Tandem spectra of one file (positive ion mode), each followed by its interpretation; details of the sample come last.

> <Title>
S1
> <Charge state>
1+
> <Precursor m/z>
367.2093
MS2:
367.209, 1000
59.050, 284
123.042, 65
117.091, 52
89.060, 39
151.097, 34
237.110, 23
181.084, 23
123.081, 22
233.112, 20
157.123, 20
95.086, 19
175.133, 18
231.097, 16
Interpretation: Best ion formula, uncertain: C18H32NaO6+. Elutes at 4.2 min.

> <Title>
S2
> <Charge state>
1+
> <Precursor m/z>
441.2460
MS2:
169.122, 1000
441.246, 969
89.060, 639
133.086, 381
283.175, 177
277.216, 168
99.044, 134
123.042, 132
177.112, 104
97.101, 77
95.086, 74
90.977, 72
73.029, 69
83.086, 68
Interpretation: Small ions: 169.122 C10H17O2+, 133.086 C6H13O3+, 89.060 C4H9O2+. Ranked ion formulas (unconfirmed): C21H38NaO8+ 0.21. Elutes at 4.2 min.

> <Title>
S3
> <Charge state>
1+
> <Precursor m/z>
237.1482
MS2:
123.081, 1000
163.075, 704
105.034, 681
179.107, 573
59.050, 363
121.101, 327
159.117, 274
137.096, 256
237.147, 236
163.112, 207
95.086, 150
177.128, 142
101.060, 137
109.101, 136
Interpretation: Precursor loses C2H4O2 to 177.128. Ion formula C14H21O3+; adduct and structure open. A better scan would help confirm this. Elutes at 4.3 min.

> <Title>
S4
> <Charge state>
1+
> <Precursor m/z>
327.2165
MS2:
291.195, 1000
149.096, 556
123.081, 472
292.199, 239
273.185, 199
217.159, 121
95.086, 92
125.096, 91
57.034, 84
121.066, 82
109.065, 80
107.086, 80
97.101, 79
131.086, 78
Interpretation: Precursor loses 2 H2O to 291.195, 3 H2O to 273.185. C18H31O5+; most likely C18H30O5 as [M+H]+. No structure assigned. Elutes at 4.4 min.

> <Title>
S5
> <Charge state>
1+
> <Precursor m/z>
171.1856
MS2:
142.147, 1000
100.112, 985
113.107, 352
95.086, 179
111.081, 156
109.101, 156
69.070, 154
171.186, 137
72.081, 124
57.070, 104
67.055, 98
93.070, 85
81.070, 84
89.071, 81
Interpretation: C10H23N2+; most likely C10H22N2 as [M+H]+. No structure assigned. Elutes at 4.4 min.

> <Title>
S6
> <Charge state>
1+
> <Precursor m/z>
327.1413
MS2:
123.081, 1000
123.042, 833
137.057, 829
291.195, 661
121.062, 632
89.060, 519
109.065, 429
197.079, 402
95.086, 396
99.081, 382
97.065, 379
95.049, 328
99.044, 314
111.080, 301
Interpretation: C14H24NaO7+; most likely C14H24O7 as [M+Na]+. No structure assigned. Another ion of the same compound would help confirm this. Elutes at 4.5 min.

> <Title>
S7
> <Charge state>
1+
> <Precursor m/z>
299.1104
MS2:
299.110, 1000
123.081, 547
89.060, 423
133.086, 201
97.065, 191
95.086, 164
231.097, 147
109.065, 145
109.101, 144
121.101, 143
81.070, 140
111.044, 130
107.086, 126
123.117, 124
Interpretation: [M+Na]+ of C12H20O7, probably Triethyl citrate, CCOC(=O)CC(O)(CC(=O)OCC)C(=O)OCC. Class: Carboxylic acids and derivatives. Another ion of the same compound would help confirm this. Elutes at 4.5 min.

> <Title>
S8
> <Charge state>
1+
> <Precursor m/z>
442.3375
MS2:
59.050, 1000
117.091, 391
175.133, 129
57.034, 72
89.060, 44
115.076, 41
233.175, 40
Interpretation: [M+NH4]+ of C21H44O8, probably PPG (7), CC(O)COC(C)COC(C)COC(C)COC(C)COC(C)COC(C)CO. Class: Organooxygen compounds. Elutes at 4.6 min.
Ranked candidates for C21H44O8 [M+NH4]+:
  PPG (7), CC(O)COC(C)COC(C)COC(C)COC(C)COC(C)COC(C)CO 0.86
  CC(O)COCC(C)OCC(C)OCC(C)OCC(C)OCC(C)OCC(C)O 0.03
  something else 0.11

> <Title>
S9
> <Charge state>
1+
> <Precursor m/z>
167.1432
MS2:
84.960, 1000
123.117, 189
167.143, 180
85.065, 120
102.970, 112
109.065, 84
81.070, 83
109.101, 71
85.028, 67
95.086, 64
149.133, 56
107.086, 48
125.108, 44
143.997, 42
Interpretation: Ion formula C11H19O+; adduct and structure open. Some main peaks are unassigned, so the spectrum may be mixed. Elutes at 4.8 min.

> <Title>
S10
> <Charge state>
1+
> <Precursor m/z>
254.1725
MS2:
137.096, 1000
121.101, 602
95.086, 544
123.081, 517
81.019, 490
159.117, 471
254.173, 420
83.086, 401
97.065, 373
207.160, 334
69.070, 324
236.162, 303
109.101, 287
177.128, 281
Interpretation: Precursor loses H2O to 236.162. C12H25NNaO3+; most likely C12H25NO3 as [M+Na]+. No structure assigned. Another ion of the same compound would help confirm this. Elutes at 4.8 min.

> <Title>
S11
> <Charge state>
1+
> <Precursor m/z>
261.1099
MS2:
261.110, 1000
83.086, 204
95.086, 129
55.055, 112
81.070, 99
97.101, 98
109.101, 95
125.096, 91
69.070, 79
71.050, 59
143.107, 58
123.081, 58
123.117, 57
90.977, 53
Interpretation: C13H18NaO4+; most likely C13H18O4 as [M+Na]+. No structure assigned. Class: Benzene and substituted derivatives. Another ion of the same compound would help confirm this. Elutes at 4.8 min.

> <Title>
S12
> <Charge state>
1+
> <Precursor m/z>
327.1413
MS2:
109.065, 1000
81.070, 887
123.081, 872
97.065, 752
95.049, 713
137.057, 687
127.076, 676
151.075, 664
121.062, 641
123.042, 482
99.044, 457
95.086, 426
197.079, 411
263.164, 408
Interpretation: Best ion formula, uncertain: C14H24NaO7+. Another ion of the same compound would help confirm this. Elutes at 4.9 min.

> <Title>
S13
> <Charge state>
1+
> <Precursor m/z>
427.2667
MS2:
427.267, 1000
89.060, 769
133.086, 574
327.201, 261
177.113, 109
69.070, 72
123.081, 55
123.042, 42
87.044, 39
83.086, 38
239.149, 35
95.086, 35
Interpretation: Best ion formula, uncertain: C21H40NaO7+. Another ion of the same compound would help confirm this. Elutes at 4.9 min.

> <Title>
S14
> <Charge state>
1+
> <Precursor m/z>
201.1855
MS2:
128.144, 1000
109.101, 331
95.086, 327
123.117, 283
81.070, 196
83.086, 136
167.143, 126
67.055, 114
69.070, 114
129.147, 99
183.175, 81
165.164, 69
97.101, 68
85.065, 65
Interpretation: C12H25O2+; most likely C12H24O2 as [M+H]+. No structure assigned. Elutes at 4.9 min.

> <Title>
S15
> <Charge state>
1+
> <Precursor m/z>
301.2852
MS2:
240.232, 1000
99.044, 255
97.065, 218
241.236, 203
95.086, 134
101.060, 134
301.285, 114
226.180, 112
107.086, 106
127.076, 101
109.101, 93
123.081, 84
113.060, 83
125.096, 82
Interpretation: [M+H]+ of C17H36N2O2; probably lauramidopropyl dimethylamine oxide, CCCCCCCCCCCC(=O)NCCC[N+](C)(C)[O-] or a near isomer. Elutes at 4.9 min.
Ranked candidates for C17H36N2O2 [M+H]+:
  lauramidopropyl dimethylamine oxide, CCCCCCCCCCCC(=O)NCCC[N+](C)(C)[O-] 0.71
  something else 0.29

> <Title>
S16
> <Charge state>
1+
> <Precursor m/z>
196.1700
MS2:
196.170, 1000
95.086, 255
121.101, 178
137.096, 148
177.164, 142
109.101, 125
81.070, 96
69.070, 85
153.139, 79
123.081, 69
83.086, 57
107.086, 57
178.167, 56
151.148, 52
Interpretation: Precursor loses CH3NO to 151.148, C3H9N to 137.096. Best ion formula, uncertain: C12H22NO+. Elutes at 5.0 min.
Ranked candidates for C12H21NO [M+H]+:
  3-Amino-5,7-dimethyl-1-adamantanol, CC12CC3(C)CC(N)(C1)CC(O)(C2)C3 0.15
  Cornifronin A, CCCCC(C)C=C(C)C=CC(N)=O 0.06
  5,5,8a-trimethyl-1,2,3,6,7,8-hexahydroisoquinolin-6-ol, CC12CCC(O)C(C)(C)C1=CCNC2 0.05
  CC(=NO)C1CC2(C)CCC1C2(C)C 0.04
  something else 0.70

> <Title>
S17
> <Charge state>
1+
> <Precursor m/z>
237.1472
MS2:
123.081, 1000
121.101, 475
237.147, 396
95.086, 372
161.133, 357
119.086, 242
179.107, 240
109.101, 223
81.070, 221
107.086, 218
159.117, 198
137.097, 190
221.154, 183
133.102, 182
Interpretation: Small ions: 123.081 C8H11O+, 121.101 C9H13+, 95.086 C7H11+. Elutes at 5.0 min.

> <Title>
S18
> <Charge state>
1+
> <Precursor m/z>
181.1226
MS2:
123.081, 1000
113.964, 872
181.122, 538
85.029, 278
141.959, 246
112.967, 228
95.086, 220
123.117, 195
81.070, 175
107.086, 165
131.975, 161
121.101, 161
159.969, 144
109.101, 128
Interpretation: Precursor loses C2H4O2 to 121.101. Best ion formula, uncertain: C11H17O2+. This spectrum alone may not be enough to confirm it. Elutes at 5.0 min.
Ranked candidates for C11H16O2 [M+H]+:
  Dihydroactinidiolide, CC1(C)CCCC2(C)OC(=O)C=C12 0.36
  something else 0.64

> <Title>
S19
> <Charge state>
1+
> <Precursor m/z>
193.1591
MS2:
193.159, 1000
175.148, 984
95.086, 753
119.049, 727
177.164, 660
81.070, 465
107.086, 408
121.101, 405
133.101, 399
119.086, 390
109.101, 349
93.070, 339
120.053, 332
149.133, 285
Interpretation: Precursor loses H2O to 175.148. Best ion formula, uncertain: C13H21O+. A better scan would help confirm this. Elutes at 5.0 min.

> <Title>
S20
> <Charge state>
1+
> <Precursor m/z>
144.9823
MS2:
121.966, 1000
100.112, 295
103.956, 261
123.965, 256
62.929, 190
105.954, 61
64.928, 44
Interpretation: Likely inorganic or metal-containing ion. Elutes at 5.1 min.

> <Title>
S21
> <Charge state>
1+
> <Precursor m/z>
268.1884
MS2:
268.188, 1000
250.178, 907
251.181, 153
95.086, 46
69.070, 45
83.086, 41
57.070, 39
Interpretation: Precursor loses H2O to 250.178. Small ions: 69.070 C5H9+. Ranked ion formulas (unconfirmed): C13H27NNaO3+ 0.30. Elutes at 5.1 min.

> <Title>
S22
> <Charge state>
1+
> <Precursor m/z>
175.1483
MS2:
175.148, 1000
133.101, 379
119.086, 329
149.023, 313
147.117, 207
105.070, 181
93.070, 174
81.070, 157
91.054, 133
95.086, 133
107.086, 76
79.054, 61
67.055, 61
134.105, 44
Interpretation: Precursor loses C2H4 to 147.117, C3H6 to 133.101, C4H8 to 119.086, C5H8 to 107.086. Ion formula C13H19+; adduct and structure open. A better scan would help confirm this. Elutes at 5.2 min.

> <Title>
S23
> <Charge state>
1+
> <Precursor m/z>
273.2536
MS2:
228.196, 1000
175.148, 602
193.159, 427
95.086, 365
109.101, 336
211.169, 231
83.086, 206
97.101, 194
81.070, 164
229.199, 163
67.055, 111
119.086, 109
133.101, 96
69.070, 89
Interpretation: Precursor loses C2H7N to 228.196. Best ion formula, uncertain: C15H33N2O2+. This spectrum alone may not be enough to confirm it. Elutes at 5.2 min.

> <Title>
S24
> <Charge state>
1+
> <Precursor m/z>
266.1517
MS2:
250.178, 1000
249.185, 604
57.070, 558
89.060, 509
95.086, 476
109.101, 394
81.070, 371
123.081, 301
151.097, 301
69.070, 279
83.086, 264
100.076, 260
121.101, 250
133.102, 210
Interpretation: Ion formula C13H25KNO2+; adduct and structure open. Class: Fatty Acyls. Another ion of the same compound would help confirm this. Elutes at 5.3 min.

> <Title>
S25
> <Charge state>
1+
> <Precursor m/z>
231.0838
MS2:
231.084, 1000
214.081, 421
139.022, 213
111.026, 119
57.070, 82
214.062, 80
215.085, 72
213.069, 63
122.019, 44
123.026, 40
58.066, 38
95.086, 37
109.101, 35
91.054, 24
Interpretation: Best ion formula, uncertain: C14H15OS+. Elutes at 5.3 min.
Ranked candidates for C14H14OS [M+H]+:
  1-methyl-4-(4-methylphenyl)sulfinylbenzene, Cc1ccc(S(=O)c2ccc(C)cc2)cc1 0.20
  something else 0.80

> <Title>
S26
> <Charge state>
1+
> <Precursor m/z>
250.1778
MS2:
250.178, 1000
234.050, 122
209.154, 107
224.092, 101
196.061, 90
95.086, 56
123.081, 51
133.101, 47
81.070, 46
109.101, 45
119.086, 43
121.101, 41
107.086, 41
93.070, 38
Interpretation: Ion formula C13H25NNaO2+; adduct and structure open. Class: Fatty Acyls. Another ion of the same compound would help confirm this. Elutes at 5.3 min.

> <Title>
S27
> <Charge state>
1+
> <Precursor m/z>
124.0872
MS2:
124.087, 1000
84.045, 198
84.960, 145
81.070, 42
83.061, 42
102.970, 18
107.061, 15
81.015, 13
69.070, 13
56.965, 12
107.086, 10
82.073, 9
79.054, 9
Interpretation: Best ion formula, uncertain: C6H10N3+. Elutes at 5.4 min.

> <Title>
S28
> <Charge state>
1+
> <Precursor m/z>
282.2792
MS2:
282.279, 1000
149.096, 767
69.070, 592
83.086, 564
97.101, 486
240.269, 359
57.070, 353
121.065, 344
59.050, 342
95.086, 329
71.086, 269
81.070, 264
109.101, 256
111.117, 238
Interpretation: Precursor loses C2H2O to 240.269. Ion formula C18H36NO+; adduct and structure open. Elutes at 5.5 min.

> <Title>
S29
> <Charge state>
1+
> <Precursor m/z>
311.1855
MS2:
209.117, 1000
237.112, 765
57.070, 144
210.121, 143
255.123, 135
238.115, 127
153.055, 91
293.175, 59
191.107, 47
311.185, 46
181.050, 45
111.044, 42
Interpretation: Precursor loses C4H8 to 255.123. Best ion formula, uncertain: C17H27O5+. Elutes at 5.5 min.

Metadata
Instrument: Q Exactive
Study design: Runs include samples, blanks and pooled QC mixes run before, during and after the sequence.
Run type: blank
Study: Laboratory UC Berkeley Metabolomics
